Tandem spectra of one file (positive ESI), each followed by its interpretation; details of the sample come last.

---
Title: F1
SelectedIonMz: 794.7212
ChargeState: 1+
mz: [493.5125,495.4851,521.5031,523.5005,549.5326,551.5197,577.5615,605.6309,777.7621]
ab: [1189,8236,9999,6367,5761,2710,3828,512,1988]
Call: Best ion formula, uncertain: C49H96NO6+. A better scan would help confirm this. Retention time: 27.3 min.

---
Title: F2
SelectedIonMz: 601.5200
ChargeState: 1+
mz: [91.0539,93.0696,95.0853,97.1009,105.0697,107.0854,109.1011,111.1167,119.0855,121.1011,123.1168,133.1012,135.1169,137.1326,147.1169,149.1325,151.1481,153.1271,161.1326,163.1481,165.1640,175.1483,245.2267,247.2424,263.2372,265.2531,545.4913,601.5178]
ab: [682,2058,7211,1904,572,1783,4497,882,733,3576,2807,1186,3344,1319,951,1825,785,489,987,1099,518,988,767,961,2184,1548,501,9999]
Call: C39H69O4+; most likely C39H70O5 as [M+H-H2O]+. No structure assigned. (p = 0.84). Retention time: 27.4 min.
Assigned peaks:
  m/z 91.0539 C7H7+
  m/z 93.0696 C7H9+
  m/z 95.0853 C7H11+
  m/z 97.1009 C7H13+
  m/z 105.0697 C8H9+
  m/z 107.0854 C8H11+
  m/z 109.1011 C8H13+
  m/z 111.1167 C8H15+
  m/z 119.0855 C9H11+
  m/z 121.1011 C9H13+
  m/z 123.1168 C9H15+
  m/z 133.1012 C10H13+
  m/z 135.1169 C10H15+
  m/z 137.1326 C10H17+
  m/z 147.1169 C11H15+
  m/z 149.1325 C11H17+
  m/z 151.1481 C11H19+
  m/z 153.1271 C10H17O+
  m/z 161.1326 C12H17+
  m/z 163.1481 C12H19+
  m/z 165.1640 C12H21+
  m/z 175.1483 C13H19+
  m/z 245.2267 C18H29+
  m/z 247.2424 C18H31+
  m/z 263.2372 C18H31O+
  m/z 265.2531 C18H33O+
  m/z 545.4913 C36H65O3+ loss of C3H4O
  m/z 601.5178 C39H69O4+ precursor

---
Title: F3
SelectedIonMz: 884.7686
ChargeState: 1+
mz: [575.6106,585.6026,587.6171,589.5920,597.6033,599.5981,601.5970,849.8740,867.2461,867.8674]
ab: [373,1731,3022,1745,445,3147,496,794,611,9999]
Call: Best ion formula, uncertain: C56H102NO6+. Much of the strong signal is not assigned to this ion. Retention time: 27.1 min.

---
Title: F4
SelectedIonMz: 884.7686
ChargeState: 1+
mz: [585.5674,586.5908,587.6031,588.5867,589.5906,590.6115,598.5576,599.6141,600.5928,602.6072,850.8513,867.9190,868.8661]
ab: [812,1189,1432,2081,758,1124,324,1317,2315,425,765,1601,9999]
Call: Best ion formula, uncertain: C56H102NO6+. Much of the strong signal is not assigned to this ion. Retention time: 27.1 min.

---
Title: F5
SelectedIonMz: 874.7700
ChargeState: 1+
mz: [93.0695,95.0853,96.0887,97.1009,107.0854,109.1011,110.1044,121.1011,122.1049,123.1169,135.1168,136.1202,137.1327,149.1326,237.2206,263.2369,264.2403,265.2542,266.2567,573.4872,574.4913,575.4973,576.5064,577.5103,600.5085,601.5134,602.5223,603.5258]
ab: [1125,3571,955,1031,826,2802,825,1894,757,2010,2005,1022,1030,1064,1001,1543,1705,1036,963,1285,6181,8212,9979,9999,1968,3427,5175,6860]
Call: Fragments with one fitting formula: 149.1326 C11H17+, 137.1327 C10H17+, 135.1168 C10H15+, 123.1169 C9H15+, 121.1011 C9H13+, 109.1011 C8H13+, 107.0854 C8H11+, 97.1009 C7H13+, 95.0853 C7H11+, 93.0695 C7H9+. Retention time: 27.3 min.

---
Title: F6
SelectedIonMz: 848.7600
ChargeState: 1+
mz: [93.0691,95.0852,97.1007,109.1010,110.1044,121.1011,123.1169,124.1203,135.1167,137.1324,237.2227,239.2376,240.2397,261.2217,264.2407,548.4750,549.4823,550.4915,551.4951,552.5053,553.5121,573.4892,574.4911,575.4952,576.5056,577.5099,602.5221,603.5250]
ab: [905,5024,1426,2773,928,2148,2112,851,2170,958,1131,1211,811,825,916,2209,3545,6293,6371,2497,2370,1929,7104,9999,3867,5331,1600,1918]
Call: Composition C53H100NO6+; not identified further. What was isolated is the M+2 isotope of that ion. Retention time: 27.4 min.

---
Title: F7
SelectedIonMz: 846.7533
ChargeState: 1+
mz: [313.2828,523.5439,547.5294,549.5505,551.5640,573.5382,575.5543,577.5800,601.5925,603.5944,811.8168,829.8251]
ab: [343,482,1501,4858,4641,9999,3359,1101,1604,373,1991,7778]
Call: Best ion formula, uncertain: C53H100NO6+. Retention time: 27.4 min.

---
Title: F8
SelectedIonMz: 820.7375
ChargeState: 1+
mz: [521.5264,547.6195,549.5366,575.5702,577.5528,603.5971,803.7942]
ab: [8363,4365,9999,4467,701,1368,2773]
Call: Composition C51H98NO6+; not identified further. A better scan would help confirm this. Retention time: 27.2 min.

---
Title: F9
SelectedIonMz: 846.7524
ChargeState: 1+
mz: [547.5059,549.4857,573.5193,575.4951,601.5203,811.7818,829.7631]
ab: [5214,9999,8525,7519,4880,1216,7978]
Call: C53H100NO6+; most likely C53H96O6 as [M+NH4]+. No structure assigned. Retention time: 27.3 min.

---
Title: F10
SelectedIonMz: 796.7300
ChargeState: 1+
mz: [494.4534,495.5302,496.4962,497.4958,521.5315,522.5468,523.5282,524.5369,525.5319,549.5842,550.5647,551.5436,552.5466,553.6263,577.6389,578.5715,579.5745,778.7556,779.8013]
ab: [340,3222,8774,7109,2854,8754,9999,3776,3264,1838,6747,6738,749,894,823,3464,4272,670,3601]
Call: Best ion formula, uncertain: C49H96NO6+. What was isolated is the M+2 isotope of that ion. Retention time: 27.2 min.

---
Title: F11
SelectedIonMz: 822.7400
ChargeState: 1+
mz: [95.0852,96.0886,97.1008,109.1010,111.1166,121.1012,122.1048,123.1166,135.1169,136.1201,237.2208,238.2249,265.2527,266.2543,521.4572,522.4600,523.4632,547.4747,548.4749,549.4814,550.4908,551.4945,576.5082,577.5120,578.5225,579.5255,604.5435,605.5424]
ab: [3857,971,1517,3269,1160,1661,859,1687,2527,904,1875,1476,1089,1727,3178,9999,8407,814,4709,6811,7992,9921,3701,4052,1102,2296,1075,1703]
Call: Best ion formula, uncertain: C51H98NO6+. What was isolated is the M+2 isotope of that ion. Retention time: 27.2 min.

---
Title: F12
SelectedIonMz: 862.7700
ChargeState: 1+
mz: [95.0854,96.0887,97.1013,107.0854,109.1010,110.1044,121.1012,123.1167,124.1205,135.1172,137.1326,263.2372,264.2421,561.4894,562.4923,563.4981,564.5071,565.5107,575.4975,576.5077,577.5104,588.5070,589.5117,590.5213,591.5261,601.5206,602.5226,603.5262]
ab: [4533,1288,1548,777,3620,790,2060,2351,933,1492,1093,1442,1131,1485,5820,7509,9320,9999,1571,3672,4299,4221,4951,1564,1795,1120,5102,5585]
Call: Fragments with one fitting formula: 137.1326 C10H17+, 135.1172 C10H15+, 123.1167 C9H15+, 121.1012 C9H13+, 109.1010 C8H13+, 107.0854 C8H11+, 97.1013 C7H13+, 95.0854 C7H11+. Retention time: 27.5 min.

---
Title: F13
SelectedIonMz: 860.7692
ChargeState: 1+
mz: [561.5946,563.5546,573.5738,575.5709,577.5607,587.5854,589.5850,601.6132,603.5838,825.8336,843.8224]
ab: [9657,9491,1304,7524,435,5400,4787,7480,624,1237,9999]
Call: Composition C54H102NO6+; not identified further. A better scan would help confirm this. Retention time: 27.5 min.

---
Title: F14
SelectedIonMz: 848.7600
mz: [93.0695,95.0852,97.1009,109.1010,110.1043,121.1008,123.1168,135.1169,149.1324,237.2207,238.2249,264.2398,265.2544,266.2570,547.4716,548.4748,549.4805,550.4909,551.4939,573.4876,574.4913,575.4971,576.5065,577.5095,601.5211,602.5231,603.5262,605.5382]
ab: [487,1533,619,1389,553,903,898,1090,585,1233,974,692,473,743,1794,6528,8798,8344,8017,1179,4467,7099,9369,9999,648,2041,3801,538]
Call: Composition C53H100NO6+; not identified further. What was isolated is the M+2 isotope of that ion. Retention time: 27.2 min.

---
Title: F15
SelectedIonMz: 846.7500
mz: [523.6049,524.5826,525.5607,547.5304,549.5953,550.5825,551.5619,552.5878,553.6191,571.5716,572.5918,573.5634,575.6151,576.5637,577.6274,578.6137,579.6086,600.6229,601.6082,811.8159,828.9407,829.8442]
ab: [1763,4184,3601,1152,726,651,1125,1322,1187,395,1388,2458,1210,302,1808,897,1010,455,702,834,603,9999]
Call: Composition C53H100NO6+; not identified further. A better scan would help confirm this. Retention time: 27.1 min.

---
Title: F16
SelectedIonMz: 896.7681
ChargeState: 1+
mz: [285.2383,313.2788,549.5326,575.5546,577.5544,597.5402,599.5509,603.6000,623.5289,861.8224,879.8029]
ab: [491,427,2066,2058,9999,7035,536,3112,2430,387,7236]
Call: Best ion formula, uncertain: C57H102NO6+. Retention time: 27.3 min.

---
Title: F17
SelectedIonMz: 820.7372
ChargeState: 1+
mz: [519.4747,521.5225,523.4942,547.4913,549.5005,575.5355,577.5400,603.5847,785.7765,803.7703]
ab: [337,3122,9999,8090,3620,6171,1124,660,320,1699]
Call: Composition C51H98NO6+; not identified further. Class: Glycerolipids. A better scan would help confirm this. (p = 0.98). Retention time: 27.3 min.
Assigned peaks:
  m/z 547.4913 C32H67O6+

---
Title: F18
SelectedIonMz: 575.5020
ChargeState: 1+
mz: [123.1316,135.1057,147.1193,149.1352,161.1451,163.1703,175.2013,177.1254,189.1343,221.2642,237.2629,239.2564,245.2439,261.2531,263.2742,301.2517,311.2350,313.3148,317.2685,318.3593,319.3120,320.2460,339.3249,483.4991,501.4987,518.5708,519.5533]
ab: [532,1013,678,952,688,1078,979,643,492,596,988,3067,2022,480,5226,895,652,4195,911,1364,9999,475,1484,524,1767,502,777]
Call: Composition C37H67O4+; not identified further. A better scan would help confirm this. Retention time: 27.4 min.

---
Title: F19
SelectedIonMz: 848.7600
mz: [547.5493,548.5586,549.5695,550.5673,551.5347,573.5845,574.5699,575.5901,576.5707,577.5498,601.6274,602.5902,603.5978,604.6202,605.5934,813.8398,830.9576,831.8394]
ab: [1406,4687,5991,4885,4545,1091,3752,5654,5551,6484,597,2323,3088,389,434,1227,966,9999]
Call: Best ion formula, uncertain: C53H100NO6+. What was isolated is the M+2 isotope of that ion. Retention time: 27.2 min.

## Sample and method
Sample origin: Homo sapiens
Acquired on: LTQ Velos ETD
Method: LC-MS/MS lipidomics, positive mode
Clinical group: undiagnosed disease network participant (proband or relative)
Material: blood plasma
Dataset: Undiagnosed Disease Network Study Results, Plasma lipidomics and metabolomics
